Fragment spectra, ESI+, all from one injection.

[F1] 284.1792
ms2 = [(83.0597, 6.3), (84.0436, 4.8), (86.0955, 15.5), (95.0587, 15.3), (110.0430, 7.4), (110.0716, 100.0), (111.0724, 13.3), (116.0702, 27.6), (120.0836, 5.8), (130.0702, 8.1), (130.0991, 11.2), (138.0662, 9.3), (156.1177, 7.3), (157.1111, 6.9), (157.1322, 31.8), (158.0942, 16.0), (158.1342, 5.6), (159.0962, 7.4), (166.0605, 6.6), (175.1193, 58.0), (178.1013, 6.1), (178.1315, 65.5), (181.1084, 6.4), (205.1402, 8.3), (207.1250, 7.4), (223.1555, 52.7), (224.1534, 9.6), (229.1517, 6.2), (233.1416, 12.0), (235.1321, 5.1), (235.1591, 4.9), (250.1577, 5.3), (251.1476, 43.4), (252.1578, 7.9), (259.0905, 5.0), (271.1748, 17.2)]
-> Low-mass fragments fit 86.0955 C5H12N+. RT = 262 s

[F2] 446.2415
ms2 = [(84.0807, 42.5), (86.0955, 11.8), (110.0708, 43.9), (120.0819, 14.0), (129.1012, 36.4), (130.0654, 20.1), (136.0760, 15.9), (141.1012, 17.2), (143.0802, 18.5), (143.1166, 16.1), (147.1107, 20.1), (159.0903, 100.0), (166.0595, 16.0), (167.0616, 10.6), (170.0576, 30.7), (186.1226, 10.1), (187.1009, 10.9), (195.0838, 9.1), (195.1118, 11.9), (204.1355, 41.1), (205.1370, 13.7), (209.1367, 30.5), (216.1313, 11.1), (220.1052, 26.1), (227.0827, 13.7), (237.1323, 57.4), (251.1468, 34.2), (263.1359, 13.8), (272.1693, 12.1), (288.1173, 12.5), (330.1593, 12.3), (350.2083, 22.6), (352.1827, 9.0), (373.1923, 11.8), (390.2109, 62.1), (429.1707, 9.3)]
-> Low-mass fragments fit 147.1107 C6H15N2O2+, 130.0654 C9H8N+, 86.0955 C5H12N+, 84.0807 C5H10N+. RT = 288 s

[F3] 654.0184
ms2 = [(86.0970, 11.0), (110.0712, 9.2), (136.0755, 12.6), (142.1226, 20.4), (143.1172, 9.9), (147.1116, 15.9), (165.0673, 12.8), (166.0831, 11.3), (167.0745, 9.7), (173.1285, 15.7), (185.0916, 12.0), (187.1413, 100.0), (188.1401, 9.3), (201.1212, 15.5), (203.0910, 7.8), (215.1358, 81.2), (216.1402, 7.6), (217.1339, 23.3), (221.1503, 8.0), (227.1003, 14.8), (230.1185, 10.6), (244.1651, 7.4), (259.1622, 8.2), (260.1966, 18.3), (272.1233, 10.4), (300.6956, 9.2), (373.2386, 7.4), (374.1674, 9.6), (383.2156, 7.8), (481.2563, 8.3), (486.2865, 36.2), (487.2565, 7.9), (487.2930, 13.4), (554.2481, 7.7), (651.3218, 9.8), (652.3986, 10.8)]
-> Low-mass fragments fit 86.0970 C5H12N+. RT = 330 s

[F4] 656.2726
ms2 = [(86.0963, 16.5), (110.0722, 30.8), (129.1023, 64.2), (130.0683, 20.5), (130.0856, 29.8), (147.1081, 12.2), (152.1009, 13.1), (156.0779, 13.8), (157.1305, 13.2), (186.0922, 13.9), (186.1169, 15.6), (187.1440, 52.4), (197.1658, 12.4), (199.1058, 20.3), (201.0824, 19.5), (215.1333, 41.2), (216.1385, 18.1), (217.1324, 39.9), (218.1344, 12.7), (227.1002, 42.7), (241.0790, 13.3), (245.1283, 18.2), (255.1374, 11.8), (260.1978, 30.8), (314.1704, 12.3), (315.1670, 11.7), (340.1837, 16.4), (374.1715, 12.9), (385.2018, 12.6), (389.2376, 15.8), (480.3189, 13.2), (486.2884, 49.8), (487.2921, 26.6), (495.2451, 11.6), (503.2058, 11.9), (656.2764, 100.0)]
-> Low-mass fragments fit 86.0963 C5H12N+. RT = 330 s

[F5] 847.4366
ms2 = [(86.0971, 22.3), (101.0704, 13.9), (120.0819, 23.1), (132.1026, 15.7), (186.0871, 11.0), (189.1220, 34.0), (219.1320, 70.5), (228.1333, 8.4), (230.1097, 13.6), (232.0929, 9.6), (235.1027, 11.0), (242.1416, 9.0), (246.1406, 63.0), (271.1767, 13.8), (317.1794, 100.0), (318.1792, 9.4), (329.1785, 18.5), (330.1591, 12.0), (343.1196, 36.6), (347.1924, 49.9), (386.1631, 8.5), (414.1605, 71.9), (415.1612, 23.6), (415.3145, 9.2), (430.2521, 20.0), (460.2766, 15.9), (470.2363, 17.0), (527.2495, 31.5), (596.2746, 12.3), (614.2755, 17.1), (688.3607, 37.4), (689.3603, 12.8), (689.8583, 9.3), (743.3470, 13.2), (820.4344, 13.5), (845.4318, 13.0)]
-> Losses from the precursor: HCN to 820.4344. Low-mass fragments fit 101.0704 C4H9N2O+, 86.0971 C5H12N+. RT = 338 s

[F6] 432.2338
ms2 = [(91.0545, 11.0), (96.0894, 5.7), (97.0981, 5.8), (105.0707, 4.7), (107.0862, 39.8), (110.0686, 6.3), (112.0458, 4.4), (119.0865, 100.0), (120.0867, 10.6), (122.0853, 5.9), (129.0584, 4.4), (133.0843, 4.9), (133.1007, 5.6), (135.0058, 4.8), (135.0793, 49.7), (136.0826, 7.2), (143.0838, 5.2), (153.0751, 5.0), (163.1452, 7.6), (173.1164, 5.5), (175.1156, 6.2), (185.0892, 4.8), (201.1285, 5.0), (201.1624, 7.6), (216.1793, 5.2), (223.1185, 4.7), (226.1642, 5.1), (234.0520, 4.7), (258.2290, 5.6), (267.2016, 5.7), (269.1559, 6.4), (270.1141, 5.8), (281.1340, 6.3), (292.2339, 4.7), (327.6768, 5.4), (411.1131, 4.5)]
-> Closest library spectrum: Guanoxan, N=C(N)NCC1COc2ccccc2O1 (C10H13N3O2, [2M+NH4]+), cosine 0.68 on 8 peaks; too weak to name it. Low-mass fragments fit 107.0862 C8H11+, 91.0545 C7H7+. RT = 361 s

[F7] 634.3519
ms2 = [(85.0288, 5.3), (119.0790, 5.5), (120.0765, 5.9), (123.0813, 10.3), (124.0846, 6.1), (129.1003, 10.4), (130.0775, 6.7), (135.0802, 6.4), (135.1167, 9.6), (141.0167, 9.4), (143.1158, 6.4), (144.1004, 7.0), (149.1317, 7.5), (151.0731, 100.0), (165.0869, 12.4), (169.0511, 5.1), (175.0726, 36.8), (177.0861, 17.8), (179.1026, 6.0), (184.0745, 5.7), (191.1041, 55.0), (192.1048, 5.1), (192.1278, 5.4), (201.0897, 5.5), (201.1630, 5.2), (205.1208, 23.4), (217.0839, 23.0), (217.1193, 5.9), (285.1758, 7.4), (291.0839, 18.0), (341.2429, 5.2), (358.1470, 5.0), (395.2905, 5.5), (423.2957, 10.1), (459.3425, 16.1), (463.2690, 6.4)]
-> Ion formula probably C34H52NO10+. Another ion of the same compound would help confirm this. Some main peaks are unassigned, so the spectrum may be mixed. RT = 398 s

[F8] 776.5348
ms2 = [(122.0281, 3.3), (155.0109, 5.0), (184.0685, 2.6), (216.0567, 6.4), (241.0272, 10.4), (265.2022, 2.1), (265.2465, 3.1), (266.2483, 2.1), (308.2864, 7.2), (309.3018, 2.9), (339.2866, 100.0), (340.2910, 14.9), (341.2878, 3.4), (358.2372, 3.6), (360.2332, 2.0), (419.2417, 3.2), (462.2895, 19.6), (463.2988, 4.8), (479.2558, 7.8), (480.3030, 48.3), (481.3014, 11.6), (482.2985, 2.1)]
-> Ion formula probably C41H79NO10P+. Class: Glycerophospholipids. RT = 407 s.
Peaks:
  339.2866 = C21H39O3+
  480.3030 = C23H47NO7P+

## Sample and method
Species: Mus musculus
MS platform: maXis
Run details: treatment: gavage of phenylalanocholic, leucocholic and tyrosocholic acid mix; background: antibiotic treated (ampicillin, vancomycin, neomycin, metronidazole); material: ileum; extract: methanol-water (7:3); method: C18 reverse phase, ESI positive, maXis Impact HD; health: healthy
Title: Antibiotic Mice All Tissue
Repository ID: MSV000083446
